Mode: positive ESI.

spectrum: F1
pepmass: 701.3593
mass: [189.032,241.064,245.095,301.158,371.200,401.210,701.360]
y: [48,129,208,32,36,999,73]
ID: Tentative composition C35H59O10P2+. Estimated probability 0.75. Eluted at 8.4 min.
Annotated peaks: 701.360 precursor; 401.210 C20H34O6P+; 245.095 C11H18O4P+; 241.064 C11H14O4P+; 189.032 C7H10O4P+

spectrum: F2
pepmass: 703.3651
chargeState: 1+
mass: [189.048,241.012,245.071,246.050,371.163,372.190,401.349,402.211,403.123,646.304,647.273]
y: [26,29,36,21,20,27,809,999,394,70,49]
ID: Tentative composition C35H59O10P2+. What was isolated is the M+2 isotope of that ion. Eluted at 8.5 min.

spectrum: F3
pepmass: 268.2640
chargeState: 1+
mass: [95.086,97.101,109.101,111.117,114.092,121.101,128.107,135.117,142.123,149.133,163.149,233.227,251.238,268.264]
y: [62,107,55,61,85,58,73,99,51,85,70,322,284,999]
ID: Tentatively the lipid FA 17:1 amide (C17H33NO, [M+H]+). Estimated probability 0.59. Eluted at 8.5 min.
Annotated peaks: 268.264 precursor; 251.238 C17H31O+ (loss of NH3); 233.227 C17H29+ (loss of H2O + NH3); 142.123 C8H16NO+ (loss of C9H18); 135.117 C10H15+ (loss of C7H19NO); 128.107 C7H14NO+ (loss of C10H20); 121.101 C9H13+ (loss of C8H21NO); 114.092 C6H12NO+ (loss of C11H22); 111.117 C8H15+ (loss of C9H19NO); 109.101 C8H13+ (loss of C9H21NO); 97.101 C7H13+ (loss of C10H21NO); 95.086 C7H11+ (loss of C10H23NO)

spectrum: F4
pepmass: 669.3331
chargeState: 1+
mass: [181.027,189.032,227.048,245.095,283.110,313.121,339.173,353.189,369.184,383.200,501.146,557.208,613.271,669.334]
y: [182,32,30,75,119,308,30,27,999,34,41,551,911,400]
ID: Formula candidates: C34H55O9P2+ (100% of fragment height). Precursor loses C4H8 to 613.271. Eluted at 8.7 min.

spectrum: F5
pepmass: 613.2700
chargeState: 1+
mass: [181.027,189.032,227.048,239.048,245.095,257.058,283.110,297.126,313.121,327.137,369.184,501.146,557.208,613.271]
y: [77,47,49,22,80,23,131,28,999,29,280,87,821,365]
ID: Formula candidates: C30H47O9P2+ (100% of fragment height). Precursor loses C4H8 to 557.208. Eluted at 8.8 min.

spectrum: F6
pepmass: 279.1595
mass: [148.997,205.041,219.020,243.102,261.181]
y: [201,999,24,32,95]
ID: The ion is C16H23O4+. This scan alone may not settle the call. Much of the strong signal is not assigned to this ion. Eluted at 8.9 min.

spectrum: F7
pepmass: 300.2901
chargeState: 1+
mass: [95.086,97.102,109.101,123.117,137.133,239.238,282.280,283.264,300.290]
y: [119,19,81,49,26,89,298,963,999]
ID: [M+H]+ of C18H37NO2; probably Palmitoylethanolamide, CCCCCCCCCCCCCCCC(=O)NCCO or a near isomer. Class: Organonitrogen compounds. Estimated probability 0.74. Eluted at 8.9 min.
Structure candidates for C18H37NO2 [M+H]+, most likely first: Palmitoylethanolamide, CCCCCCCCCCCCCCCC(=O)NCCO 0.74; 2-aminoethyl hexadecanoate, CCCCCCCCCCCCCCCC(=O)OCCN 0.04; something else 0.22
Annotated peaks: 300.290 precursor; 283.264 C18H35O2+ (loss of NH3); 282.280 C18H36NO+ (loss of H2O); 239.238 C16H31O+ (loss of C2H7NO); 123.117 C9H15+ (loss of C9H23NO2); 109.101 C8H13+ (loss of C10H25NO2); 95.086 C7H11+

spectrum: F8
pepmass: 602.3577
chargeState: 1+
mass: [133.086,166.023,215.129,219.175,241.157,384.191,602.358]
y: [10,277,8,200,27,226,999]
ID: Likely Cn1c(=O)n(Cc2cc(C(C)(C)C)c(O)c(C(C)(C)C)c2)c(=O)n(Cc2cc(C(C)(C)C)c(O)c(C(C)(C)C)c2)c1=O (C34H49N3O5, [M+Na]+). Estimated probability 0.77. Eluted at 9.2 min.
Structure candidates for C34H49N3O5 [M+Na]+, most likely first: Cn1c(=O)n(Cc2cc(C(C)(C)C)c(O)c(C(C)(C)C)c2)c(=O)n(Cc2cc(C(C)(C)C)c(O)c(C(C)(C)C)c2)c1=O 0.77; something else 0.23
Annotated peaks: 602.358 precursor; 384.191 C19H27N3NaO4+; 241.157 C15H22NaO+; 219.175 C15H23O+ from *Cc1cc(C(C)(C)C)c(O)c(C(C)(C)C)c1; 166.023 C4H5N3NaO3+

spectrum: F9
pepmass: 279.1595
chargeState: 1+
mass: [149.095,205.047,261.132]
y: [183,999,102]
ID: The ion is C16H23O4+. This scan alone may not settle the call. Much of the strong signal is not assigned to this ion. Eluted at 9.3 min.

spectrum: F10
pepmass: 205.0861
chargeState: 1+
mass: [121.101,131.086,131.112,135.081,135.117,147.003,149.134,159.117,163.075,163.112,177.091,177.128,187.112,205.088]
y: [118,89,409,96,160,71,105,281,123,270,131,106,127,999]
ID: Tentative composition C12H13O3+. This scan alone may not settle the call. Eluted at 9.3 min.

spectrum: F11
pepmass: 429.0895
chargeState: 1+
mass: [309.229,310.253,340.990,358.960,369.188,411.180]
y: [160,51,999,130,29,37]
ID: Reads as siloxane background ion. This scan alone may not settle the call. Estimated probability 0.93. Eluted at 9.4 min.

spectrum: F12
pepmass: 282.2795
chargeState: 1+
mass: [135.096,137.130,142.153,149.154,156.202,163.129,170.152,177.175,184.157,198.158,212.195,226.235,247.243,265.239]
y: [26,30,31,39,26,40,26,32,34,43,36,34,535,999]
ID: Tentative composition C18H36NO+. Eluted at 9.6 min.

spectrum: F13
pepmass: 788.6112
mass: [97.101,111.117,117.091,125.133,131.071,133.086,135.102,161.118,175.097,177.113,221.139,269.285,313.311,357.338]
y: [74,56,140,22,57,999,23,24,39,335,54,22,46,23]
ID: Tentatively CCCCCCCCCCCCCCCCOCCOCCOCCOCCOCCOCCOCCOCCOCCOCCOCCOCCO or a related isomer (C40H82O13, [M+NH4]+). Class: Organooxygen compounds. Estimated probability 0.58. Eluted at 9.6 min.
Structure candidates for C40H82O13 [M+NH4]+, most likely first: CCCCCCCCCCCCCCCCOCCOCCOCCOCCOCCOCCOCCOCCOCCOCCOCCOCCO 0.58; CCCCCCCCC(CCCCCC)COCCOCCOCCOCCOCCOCCOCCOCCOCCOCCOCCOCCO 0.04; something else 0.38
Annotated peaks: 313.311 C20H41O2+; 221.139 C10H21O5+; 177.113 C8H17O4+; 133.086 C6H13O3+; 131.071 C6H11O3+; 117.091 C6H13O2+; 111.117 C8H15+; 97.101 C7H13+

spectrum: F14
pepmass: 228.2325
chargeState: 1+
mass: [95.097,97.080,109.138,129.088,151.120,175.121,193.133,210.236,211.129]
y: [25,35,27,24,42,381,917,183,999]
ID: The ion is C14H30NO+. This scan alone may not settle the call. Much of the strong signal is not assigned to this ion. Eluted at 9.6 min.

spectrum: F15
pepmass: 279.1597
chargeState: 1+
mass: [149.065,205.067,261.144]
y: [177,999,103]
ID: The ion is C16H23O4+. This scan alone may not settle the call. Much of the strong signal is not assigned to this ion. Eluted at 9.7 min.

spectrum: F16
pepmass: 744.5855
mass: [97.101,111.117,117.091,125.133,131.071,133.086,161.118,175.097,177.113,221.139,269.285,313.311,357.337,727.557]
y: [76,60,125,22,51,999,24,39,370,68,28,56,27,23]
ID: Tentatively CCCCCCCCCCCCCCCCOCCOCCOCCOCCOCCOCCOCCOCCOCCOCCOCCO or a related isomer (C38H78O12, [M+NH4]+). This scan alone may not settle the call. Estimated probability 0.56. Eluted at 9.7 min.
Structure candidates for C38H78O12 [M+NH4]+, most likely first: CCCCCCCCCCCCCCCCOCCOCCOCCOCCOCCOCCOCCOCCOCCOCCOCCO 0.56; something else 0.44
Annotated peaks: 313.311 C20H41O2+; 221.139 C10H21O5+; 177.113 C8H17O4+; 133.086 C6H13O3+; 131.071 C6H11O3+; 117.091 C6H13O2+; 111.117 C8H15+; 97.101 C7H13+

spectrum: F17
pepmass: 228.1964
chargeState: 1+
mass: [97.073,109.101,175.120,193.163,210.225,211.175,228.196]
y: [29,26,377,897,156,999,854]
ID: The ion is C13H26NO2+. This scan alone may not settle the call. Eluted at 9.8 min.

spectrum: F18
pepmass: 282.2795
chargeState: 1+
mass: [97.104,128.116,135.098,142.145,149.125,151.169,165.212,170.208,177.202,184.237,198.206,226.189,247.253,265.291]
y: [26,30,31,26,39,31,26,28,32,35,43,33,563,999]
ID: The ion is C18H36NO+. This scan alone may not settle the call. Much of the strong signal is not assigned to this ion. Eluted at 9.9 min.

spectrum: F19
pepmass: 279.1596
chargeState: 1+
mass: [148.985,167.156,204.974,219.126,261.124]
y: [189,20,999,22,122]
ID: Tentative composition C16H23O4+. Much of the strong signal is not assigned to this ion. Eluted at 10.0 min.

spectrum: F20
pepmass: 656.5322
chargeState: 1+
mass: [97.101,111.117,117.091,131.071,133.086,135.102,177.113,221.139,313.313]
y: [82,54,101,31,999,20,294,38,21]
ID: Tentatively CCCCCCCCCCCCCCCCOCCOCCOCCOCCOCCOCCOCCOCCOCCO or a related isomer (C34H70O10, [M+NH4]+). Class: Organooxygen compounds. Estimated probability 0.63. Eluted at 10.0 min.
Structure candidates for C34H70O10 [M+NH4]+, most likely first: CCCCCCCCCCCCCCCCOCCOCCOCCOCCOCCOCCOCCOCCOCCO 0.63; something else 0.37
Annotated peaks: 117.091 C6H13O2+; 111.117 C8H15+; 97.101 C7H13+

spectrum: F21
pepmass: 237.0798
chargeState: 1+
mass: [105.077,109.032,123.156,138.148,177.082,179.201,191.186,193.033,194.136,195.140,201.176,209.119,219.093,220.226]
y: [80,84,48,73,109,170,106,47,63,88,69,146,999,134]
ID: Tentative composition C12H14ClN2O+. This scan alone may not settle the call. Eluted at 10.1 min.

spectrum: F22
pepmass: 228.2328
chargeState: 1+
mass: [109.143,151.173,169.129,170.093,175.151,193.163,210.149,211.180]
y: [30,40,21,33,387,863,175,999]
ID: Tentative composition C14H30NO+. This scan alone may not settle the call. Much of the strong signal is not assigned to this ion. Eluted at 10.1 min.

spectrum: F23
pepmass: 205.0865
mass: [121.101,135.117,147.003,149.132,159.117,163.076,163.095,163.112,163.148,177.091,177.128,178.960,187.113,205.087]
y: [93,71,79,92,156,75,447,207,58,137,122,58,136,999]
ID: Tentative composition C12H13O3+. This scan alone may not settle the call. Eluted at 10.1 min.

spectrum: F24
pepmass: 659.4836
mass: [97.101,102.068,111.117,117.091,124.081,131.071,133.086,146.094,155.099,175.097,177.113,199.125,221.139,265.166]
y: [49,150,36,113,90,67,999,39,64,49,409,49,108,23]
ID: Small ions: 133.086 C6H13O3+, 131.071 C6H11O3+, 117.091 C6H13O2+. Often a marker: 133.086 (polyethylene glycol unit); isomers are possible. Eluted at 10.1 min.

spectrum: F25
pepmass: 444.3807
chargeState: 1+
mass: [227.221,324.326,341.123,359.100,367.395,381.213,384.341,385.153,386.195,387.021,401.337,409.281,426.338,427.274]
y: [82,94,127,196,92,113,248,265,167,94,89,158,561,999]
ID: Reads as siloxane background ion. This scan alone may not settle the call. Estimated probability 0.93. Eluted at 10.2 min.

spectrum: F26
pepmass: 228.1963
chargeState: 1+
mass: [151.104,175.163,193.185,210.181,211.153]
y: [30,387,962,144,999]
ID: The ion is C13H26NO2+. This scan alone may not settle the call. Much of the strong signal is not assigned to this ion. Eluted at 10.2 min.

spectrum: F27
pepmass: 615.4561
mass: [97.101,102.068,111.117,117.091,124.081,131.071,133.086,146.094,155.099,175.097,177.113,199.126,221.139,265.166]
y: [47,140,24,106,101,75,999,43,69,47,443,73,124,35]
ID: Small ions: 133.086 C6H13O3+, 131.071 C6H11O3+, 117.091 C6H13O2+. Often a marker: 133.086 (polyethylene glycol unit); isomers are possible. Eluted at 10.3 min.

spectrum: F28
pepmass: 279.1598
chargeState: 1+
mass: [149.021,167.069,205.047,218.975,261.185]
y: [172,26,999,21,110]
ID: Tentative composition C16H23O4+. Much of the strong signal is not assigned to this ion. Eluted at 10.4 min.

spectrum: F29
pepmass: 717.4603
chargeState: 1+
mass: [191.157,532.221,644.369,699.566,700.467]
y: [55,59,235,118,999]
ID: Tentative composition C42H61N4O6+. This scan alone may not settle the call. Much of the strong signal is not assigned to this ion. Eluted at 10.6 min.

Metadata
MS platform: LTQ Velos ETD
Run type: pooled QC
Method: lipidomics LC-MS/MS positive mode
Data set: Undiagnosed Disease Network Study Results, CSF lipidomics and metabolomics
